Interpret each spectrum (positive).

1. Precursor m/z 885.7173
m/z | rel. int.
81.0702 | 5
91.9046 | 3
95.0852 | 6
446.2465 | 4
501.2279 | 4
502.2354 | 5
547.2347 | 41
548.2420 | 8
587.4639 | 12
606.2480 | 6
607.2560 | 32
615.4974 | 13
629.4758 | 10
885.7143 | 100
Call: Small ions: 95.0852 C7H11+, 81.0702 C6H9+. Retention 734 s.

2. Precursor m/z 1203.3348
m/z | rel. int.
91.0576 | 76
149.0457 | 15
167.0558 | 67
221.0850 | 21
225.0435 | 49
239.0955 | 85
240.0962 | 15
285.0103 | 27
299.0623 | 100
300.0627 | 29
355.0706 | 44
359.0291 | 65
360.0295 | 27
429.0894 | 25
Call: Likely siloxane background ion. Retention 765 s.

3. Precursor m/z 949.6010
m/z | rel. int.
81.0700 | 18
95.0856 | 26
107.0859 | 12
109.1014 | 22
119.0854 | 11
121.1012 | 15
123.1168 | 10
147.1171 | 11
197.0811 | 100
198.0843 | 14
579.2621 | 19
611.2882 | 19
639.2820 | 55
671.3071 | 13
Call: Small ions: 147.1171 C11H15+, 123.1168 C9H15+, 121.1012 C9H13+, 119.0854 C9H11+, 109.1014 C8H13+, 107.0859 C8H11+, 95.0856 C7H11+, 81.0700 C6H9+. Retention 699 s.

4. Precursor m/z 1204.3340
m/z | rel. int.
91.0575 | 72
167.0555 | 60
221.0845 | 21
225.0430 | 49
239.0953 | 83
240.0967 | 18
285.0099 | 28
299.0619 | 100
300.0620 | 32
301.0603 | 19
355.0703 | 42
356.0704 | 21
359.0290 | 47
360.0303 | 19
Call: Likely siloxane background ion. Retention 715 s.

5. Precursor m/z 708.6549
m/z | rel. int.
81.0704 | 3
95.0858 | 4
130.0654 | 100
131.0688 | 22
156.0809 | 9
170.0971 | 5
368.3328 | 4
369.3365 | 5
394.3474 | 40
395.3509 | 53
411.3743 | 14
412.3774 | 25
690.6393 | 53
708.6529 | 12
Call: Small ions: 156.0809 C11H10N+, 130.0654 C9H8N+. Often a marker: 130.0654 (indole methylene); isomers are possible. Retention 753 s.

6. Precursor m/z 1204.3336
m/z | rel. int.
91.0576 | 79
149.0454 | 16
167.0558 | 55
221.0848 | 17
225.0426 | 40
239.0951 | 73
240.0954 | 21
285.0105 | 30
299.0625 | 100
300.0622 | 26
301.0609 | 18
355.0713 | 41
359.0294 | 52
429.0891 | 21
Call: Likely siloxane background ion. Retention 754 s.

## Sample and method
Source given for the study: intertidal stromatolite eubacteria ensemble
Instrument: Q Exactive
Preparation in this study: Stromatolite extracts and Combiflash C18 fractions analysed by LC-MS/MS on a Q Exactive.
Sample: setting: intertidal pool
Study: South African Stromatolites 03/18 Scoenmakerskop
